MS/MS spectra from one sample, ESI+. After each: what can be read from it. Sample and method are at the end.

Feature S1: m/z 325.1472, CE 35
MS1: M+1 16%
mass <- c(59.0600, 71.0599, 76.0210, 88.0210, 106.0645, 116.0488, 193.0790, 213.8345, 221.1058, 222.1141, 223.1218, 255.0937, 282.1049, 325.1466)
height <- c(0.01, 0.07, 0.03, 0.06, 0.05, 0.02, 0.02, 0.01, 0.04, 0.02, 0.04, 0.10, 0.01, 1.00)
label <- c("C2H7N2+", "C3H7N2+", "C2H6NS+", "C3H6NS+", "C7H8N+", "C8H6N+", "C10H13N2S+", NA, "C15H13N2+", "C15H14N2+•", "C15H15N2+", "C15H15N2S+ (C3H6N2 lost)", "C16H16N3S+ (C2H5N lost)", "C18H21N4S+ precursor")
ID: C18H21N4S+; most likely C18H20N4S as [M+H]+. No structure assigned. (p = 0.89). Eluted at 2.3 min.

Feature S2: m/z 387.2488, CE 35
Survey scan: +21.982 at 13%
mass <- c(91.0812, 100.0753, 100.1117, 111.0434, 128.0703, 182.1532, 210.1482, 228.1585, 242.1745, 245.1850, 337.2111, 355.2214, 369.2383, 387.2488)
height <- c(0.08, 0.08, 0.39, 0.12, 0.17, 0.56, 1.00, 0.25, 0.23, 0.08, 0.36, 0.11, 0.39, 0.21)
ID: Precursor loses H2O to 369.2383, CH4O to 355.2214. No formula scored well. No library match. Eluted at 2.4 min.

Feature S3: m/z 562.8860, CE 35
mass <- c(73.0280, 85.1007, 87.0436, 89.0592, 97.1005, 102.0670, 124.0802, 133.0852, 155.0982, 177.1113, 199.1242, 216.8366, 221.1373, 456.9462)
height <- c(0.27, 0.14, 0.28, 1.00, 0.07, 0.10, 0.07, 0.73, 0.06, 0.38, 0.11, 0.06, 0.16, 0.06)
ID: No formula scored well. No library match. The spectrum may be mixed. Eluted at 2.5 min.

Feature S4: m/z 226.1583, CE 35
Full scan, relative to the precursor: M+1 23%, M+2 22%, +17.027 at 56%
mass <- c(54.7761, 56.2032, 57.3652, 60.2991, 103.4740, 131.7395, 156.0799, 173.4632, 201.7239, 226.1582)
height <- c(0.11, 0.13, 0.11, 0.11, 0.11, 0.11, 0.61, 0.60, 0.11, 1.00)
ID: Composition C16H20N+; not identified further. This scan alone may not settle the call. Eluted at 2.6 min.

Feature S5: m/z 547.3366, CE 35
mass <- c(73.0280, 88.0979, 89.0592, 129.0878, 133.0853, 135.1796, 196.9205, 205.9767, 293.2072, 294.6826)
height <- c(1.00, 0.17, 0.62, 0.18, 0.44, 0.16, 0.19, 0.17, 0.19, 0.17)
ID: No formula scored well. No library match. Eluted at 2.6 min.

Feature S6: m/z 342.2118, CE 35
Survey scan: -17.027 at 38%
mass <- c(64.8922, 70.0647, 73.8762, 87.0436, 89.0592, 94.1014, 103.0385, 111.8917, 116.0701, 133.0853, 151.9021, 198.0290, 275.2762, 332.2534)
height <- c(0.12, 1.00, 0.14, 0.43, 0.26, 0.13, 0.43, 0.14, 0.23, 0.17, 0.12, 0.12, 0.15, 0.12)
label <- c(NA, NA, NA, "C4H7O2+", "C4H9O2+", NA, "C4H7O3+", NA, NA, "C6H13O3+", NA, NA, NA, NA)
ID: Tentative composition C14H32NO8+. This spectrum alone may not be enough to confirm it. (p = 0.64). Eluted at 2.6 min.

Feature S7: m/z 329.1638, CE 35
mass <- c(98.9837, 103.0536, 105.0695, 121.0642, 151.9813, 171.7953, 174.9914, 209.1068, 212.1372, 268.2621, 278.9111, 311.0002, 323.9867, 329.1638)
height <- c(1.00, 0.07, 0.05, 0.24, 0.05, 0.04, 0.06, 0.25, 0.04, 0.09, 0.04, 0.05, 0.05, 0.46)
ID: No formula scored well. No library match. The spectrum may be mixed. Eluted at 2.7 min.

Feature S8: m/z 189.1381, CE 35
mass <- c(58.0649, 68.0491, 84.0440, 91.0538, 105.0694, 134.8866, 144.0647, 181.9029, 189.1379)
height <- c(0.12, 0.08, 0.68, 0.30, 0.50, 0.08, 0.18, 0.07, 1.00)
label <- c("C3H8N+", "C4H6N+", NA, "C7H7+ (C5H10N2 lost)", "C8H9+ (C4H8N2 lost)", NA, NA, NA, "C12H17N2+ precursor")
ID: C12H17N2+; most likely C12H16N2 as [M+H]+. No structure assigned. (p = 0.80) The spectrum may be mixed. Eluted at 2.7 min.

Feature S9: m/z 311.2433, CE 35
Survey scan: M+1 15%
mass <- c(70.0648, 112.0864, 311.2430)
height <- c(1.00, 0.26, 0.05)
label <- c("C4H8N+", "C5H10N3+", "C16H31N4O2+ precursor")
ID: Tentative composition C16H31N4O2+. Another ion of the same compound would help confirm this. (p = 0.61). Eluted at 3.0 min.

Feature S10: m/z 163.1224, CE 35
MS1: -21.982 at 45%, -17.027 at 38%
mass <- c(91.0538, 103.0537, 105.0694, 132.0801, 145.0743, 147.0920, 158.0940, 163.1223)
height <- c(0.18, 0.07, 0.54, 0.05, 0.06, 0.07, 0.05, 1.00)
label <- c("C7H7+ (C3H8N2 lost)", "C8H7+ (C2H8N2 lost)", "C8H9+ (C2H6N2 lost)", "C9H10N+ (CH5N lost)", NA, NA, NA, "C10H15N2+ precursor")
ID: C10H15N2+; most likely C10H14N2 as [M+H]+. No structure assigned. (p = 0.72). Eluted at 3.0 min.

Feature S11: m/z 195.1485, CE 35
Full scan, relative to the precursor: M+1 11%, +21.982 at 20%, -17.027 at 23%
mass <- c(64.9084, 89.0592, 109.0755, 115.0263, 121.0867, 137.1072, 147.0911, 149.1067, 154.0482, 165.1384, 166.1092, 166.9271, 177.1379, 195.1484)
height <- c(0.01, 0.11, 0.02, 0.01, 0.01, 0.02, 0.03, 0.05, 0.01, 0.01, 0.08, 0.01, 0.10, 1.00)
label <- c(NA, NA, "C6H9N2+ (C5H10O lost)", NA, NA, "C8H13N2+ (C3H6O lost)", "C9H11N2+ (C2H8O lost)", "C9H13N2+ (C2H6O lost)", NA, "C10H17N2+ (CH2O lost)", "C9H14N2O+•", NA, "C11H17N2+ (H2O lost)", "C11H19N2O+ precursor")
ID: Composition C11H19N2O+; not identified further. (p = 1.00). Eluted at 3.2 min.

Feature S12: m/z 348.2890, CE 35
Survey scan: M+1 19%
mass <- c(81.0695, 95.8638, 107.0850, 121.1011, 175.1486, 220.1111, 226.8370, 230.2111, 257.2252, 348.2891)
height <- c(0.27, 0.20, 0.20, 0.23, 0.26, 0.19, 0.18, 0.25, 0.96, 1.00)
label <- c("C6H9+", NA, "C8H11+", "C9H13+", NA, NA, NA, "C13H28NO2+", "C19H29+ (C3H9NO2 lost)", "C22H38NO2+ precursor")
ID: Tentative composition C22H38NO2+. (p = 0.87). Eluted at 3.2 min.

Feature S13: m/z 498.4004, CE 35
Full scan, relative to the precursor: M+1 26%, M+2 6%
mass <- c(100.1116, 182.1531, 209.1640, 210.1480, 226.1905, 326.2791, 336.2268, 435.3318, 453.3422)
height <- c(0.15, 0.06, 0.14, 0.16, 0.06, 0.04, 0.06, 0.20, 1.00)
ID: Precursor loses C2H7N to 453.3422. No formula scored well. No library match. Eluted at 3.5 min.

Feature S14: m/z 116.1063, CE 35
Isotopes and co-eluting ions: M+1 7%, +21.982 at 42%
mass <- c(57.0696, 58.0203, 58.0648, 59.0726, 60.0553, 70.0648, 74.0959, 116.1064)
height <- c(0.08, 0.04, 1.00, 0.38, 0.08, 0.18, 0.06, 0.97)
label <- c("C4H9+ (C2H5NO lost)", NA, "C3H8N+ (C3H6O lost)", NA, NA, "C4H8N+ (C2H6O lost)", "C4H12N+ (C2H2O lost)", "C6H14NO+ precursor")
ID: [M]+ of C6H14NO; best candidate, uncertain: Acetonyltrimethylammonium, CC(=O)C[N+](C)(C)C. (p = 0.50). Eluted at 3.5 min.
Chance of each structure for C6H14NO [M]+: 0.50 Acetonyltrimethylammonium, CC(=O)C[N+](C)(C)C; 0.50 none of these

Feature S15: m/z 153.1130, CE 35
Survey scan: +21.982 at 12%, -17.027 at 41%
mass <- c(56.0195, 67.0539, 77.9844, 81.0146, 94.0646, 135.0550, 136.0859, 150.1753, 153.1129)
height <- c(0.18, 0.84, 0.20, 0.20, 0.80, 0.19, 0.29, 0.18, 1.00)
label <- c(NA, "C5H7+ (C2H6N4 lost)", NA, NA, "C6H8N+ (CH5N3 lost)", NA, "C7H10N3+ (NH3 lost)", NA, "C7H13N4+ precursor")
ID: C7H13N4+; most likely C7H12N4 as [M+H]+. No structure assigned. (p = 0.72). Eluted at 3.7 min.
Chance of each structure for C7H12N4 [M+H]+: 0.16 N'-amino-5-ethyl-1H-pyrrole-2-carboximidamide, CCc1ccc(C(N)=NN)[nH]1; 0.04 2-(2,5-dimethylpyrrol-1-yl)guanidine, Cc1ccc(C)n1N=C(N)N; 0.04 2-(2-cyanocyclopentyl)guanidine, N#CC1CCCC1N=C(N)N; 0.76 none of these

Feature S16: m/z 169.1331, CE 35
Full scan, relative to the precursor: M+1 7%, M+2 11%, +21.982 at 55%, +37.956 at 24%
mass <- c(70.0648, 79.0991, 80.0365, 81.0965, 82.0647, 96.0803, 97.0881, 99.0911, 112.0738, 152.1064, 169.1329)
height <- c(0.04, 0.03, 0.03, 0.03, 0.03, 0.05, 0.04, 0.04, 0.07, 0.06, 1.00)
label <- c("C4H8N+ (C5H9NO lost)", NA, "C4H4N2+•", NA, "C5H8N+ (C4H9NO lost)", "C6H10N+ (C3H7NO lost)", NA, "C5H11N2+ (C4H6O lost)", NA, "C9H14NO+ (NH3 lost)", "C9H17N2O+ precursor")
ID: Tentative composition C9H17N2O+. (p = 0.87). Eluted at 3.7 min.
Chance of each structure for C9H16N2O [M+H]+: 0.20 2,2,5,5-tetramethyl-2,5-dihydro-1H-pyrrole-3-carboxamide, CC1(C)C=C(C(N)=O)C(C)(C)N1; 0.06 CC1CC2(C)NCCCN2C1=O; 0.05 CCCC12CCC(=O)N1CCN2; 0.69 none of these

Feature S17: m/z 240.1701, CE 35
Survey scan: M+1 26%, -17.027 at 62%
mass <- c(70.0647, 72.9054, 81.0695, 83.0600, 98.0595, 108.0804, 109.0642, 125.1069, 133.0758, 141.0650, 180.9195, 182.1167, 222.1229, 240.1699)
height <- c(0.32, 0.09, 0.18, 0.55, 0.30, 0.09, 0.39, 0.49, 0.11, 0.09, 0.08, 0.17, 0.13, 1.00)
label <- c("C4H8N+", NA, "C6H9+", "C4H7N2+", "C5H8NO+", "C7H10N+", "C7H9O+", "C7H13N2+", NA, "C6H9N2O2+ (C6H13N lost)", NA, "C10H16NO2+ (C2H6N2 lost)", NA, "C12H22N3O2+ precursor")
ID: Tentative composition C12H22N3O2+. (p = 0.80). Eluted at 3.8 min.

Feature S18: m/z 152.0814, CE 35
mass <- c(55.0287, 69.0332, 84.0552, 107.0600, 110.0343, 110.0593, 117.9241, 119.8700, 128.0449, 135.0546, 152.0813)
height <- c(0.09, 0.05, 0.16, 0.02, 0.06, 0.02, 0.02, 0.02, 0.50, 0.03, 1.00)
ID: C7H10N3O+; most likely C7H9N3O as [M+H]+. No structure assigned. Eluted at 3.8 min.

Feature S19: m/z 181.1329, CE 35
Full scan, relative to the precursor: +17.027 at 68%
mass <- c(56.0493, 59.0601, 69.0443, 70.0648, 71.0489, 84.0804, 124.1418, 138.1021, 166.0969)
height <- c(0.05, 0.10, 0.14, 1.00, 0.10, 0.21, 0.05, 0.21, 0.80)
label <- c("C3H6N+", "C2H7N2+", "C3H5N2+", "C4H8N+", "C4H7O+", "C5H10N+ (C5H7NO lost)", NA, NA, NA)
ID: Tentative composition C10H17N2O+. (p = 0.87). Eluted at 3.8 min.

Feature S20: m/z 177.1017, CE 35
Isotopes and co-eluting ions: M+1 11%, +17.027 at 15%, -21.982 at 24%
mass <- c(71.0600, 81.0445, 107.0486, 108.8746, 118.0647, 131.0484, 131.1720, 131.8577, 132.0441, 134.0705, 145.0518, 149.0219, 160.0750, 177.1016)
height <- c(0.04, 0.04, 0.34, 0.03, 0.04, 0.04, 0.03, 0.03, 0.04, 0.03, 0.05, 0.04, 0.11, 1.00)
label <- c("C3H7N2+", "C4H5N2+ (C6H8O lost)", "C7H7O+ (C3H6N2 lost)", NA, "C8H8N+ (C2H5NO lost)", "C9H7O+ (CH6N2 lost)", NA, NA, "C8H6NO+ (C2H7N lost)", NA, "C9H7NO+•", NA, "C10H10NO+ (NH3 lost)", "C10H13N2O+ precursor")
ID: C10H13N2O+; most likely C10H12N2O as [M+H]+. No structure assigned. (p = 0.72). Eluted at 4.0 min.

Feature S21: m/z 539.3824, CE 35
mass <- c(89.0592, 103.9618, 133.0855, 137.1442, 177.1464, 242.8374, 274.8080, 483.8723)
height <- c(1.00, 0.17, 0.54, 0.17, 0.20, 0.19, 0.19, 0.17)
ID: Tentative composition C33H51N2O4+. (p = 0.70) The spectrum may be mixed. Eluted at 4.4 min.

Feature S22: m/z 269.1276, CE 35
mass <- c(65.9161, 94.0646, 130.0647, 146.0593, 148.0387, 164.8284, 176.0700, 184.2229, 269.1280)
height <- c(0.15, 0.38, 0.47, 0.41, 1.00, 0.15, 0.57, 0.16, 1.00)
label <- c(NA, "C6H8N+", "C9H8N+", "C9H8NO+", "C8H6NO2+", NA, "C10H10NO2+ (C6H7N lost)", NA, "C16H17N2O2+ precursor")
ID: C16H17N2O2+; most likely C16H16N2O2 as [M+H]+. No structure assigned. (p = 0.70) The spectrum may be mixed. Eluted at 4.4 min.

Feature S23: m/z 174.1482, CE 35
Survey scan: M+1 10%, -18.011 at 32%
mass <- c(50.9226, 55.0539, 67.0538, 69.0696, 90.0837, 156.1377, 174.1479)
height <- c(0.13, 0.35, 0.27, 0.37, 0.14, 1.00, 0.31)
label <- c(NA, "C4H7+", "C5H7+", "C5H9+", NA, "C9H18NO+ (H2O lost)", "C9H20NO2+ precursor")
ID: Composition C9H20NO2+; not identified further. This scan alone may not settle the call. (p = 0.98). Eluted at 4.5 min.

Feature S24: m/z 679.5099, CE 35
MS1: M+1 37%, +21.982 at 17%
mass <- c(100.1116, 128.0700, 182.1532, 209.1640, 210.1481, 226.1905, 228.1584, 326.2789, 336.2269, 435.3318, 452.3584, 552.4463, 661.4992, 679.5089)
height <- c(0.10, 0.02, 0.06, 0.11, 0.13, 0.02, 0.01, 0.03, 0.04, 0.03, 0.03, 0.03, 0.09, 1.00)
label <- c("C6H14N+", "C6H10NO2+", "C11H20NO+", "C12H21N2O+", "C12H20NO2+", "C12H24N3O+", "C12H22NO3+", "C18H36N3O2+", "C18H30N3O3+", "C24H43N4O3+", NA, "C30H58N5O4+", "C36H65N6O5+ (H2O lost)", "C36H67N6O6+ precursor")
ID: [M+H]+ of C36H66N6O6; a weak lead is O=C1CCCCC(=O)NCCCCCCNC(=O)CCCCC(=O)NCCCCCCNC(=O)CCCCC(=O)NCCCCCCN1 or something close to it. (p = 0.51). Eluted at 5.2 min.
Chance of each structure for C36H66N6O6 [M+H]+: 0.35 O=C1CCCCC(=O)NCCCCCCNC(=O)CCCCC(=O)NCCCCCCNC(=O)CCCCC(=O)NCCCCCCN1; 0.65 none of these

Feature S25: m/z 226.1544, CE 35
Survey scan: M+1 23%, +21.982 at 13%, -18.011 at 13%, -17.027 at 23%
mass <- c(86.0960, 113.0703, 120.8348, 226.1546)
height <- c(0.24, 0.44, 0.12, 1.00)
label <- c("C5H12N+", "C5H9N2O+", NA, "C11H20N3O2+ precursor")
ID: Tentative composition C11H20N3O2+. (p = 0.89). Eluted at 5.2 min.

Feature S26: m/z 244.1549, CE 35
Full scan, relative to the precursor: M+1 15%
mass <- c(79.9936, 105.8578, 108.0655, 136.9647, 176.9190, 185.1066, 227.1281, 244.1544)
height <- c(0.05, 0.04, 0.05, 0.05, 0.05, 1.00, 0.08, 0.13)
label <- c(NA, NA, NA, NA, NA, "C12H13N2+ (CH5N3 lost)", "C13H15N4+ (NH3 lost)", "C13H18N5+ precursor")
ID: Tentative composition C13H18N5+. (p = 0.73). Eluted at 5.2 min.
Chance of each structure for C13H17N5 [M+H]+: 0.11 2-[2-(2-amino-3-methylquinolin-5-yl)ethyl]guanidine, Cc1cc2c(CCN=C(N)N)cccc2nc1N; 0.89 none of these

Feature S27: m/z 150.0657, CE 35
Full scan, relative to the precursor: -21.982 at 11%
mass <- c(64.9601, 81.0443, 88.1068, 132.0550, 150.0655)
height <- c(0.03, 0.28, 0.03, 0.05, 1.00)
label <- c(NA, "C4H5N2+ (C3H3NO lost)", NA, "C7H6N3+ (H2O lost)", "C7H8N3O+ precursor")
ID: C7H8N3O+; most likely C7H7N3O as [M+H]+. No structure assigned. (p = 0.87). Eluted at 5.2 min.

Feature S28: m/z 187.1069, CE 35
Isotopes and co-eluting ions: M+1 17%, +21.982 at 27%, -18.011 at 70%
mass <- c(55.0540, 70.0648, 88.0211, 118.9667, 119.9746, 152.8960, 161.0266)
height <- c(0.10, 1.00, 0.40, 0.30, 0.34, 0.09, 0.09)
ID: Composition C8H15N2O3+; not identified further. Possibly formed in the source. Some main peaks are unassigned, so the spectrum may be mixed. Eluted at 5.7 min.

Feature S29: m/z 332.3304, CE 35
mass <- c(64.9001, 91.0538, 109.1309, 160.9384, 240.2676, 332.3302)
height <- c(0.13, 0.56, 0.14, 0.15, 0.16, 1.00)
label <- c(NA, "C7H7+", NA, NA, "C16H34N+ (C7H8 lost)", "C23H42N+ precursor")
ID: [M]+ of C23H42N; a weak lead is Benzyl-dimethyl-tetradecylammonium, CCCCCCCCCCCCCC[N+](C)(C)Cc1ccccc1 or something close to it. Likely class: Benzene and substituted derivatives. (p = 0.55). Eluted at 6.0 min.
Chance of each structure: 0.55 Benzyl-dimethyl-tetradecylammonium, CCCCCCCCCCCCCC[N+](C)(C)Cc1ccccc1 as [M]+; 0.05 Piptamine(antibiotic), CCCCCCCCCCCCCCCN(C)Cc1ccccc1 as [M+H]+; 0.04 N-benzylhexadecan-1-amine, CCCCCCCCCCCCCCCCNCc1ccccc1 as [M+H]+; 0.36 none of these

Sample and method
Sample origin: Homo sapiens
Mass spectrometer: Obitrap ID-X Tribrid
Sample: decomposition stage: Skeletonised; method: HILIC, positive ESI, metabolomics; time: 219 days post-mortem; clinical group: deceased body donor; material: tibial bone
Data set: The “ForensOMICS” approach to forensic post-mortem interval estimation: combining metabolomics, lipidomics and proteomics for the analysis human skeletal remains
